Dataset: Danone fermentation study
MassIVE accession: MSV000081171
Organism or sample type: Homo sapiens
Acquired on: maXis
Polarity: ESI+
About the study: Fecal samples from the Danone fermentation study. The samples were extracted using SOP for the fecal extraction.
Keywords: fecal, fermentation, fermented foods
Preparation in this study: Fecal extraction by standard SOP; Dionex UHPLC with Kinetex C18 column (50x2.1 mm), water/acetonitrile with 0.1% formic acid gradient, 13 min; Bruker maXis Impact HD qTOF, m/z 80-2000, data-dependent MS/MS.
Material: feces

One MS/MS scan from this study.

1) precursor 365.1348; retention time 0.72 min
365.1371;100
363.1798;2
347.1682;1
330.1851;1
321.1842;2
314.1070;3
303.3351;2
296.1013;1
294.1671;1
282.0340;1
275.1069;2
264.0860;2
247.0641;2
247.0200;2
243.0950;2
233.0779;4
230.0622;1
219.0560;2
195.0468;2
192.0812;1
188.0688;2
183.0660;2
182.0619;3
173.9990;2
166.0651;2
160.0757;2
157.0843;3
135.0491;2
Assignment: Tentative composition C20H22NaO5+. This ion alone may not settle the call.
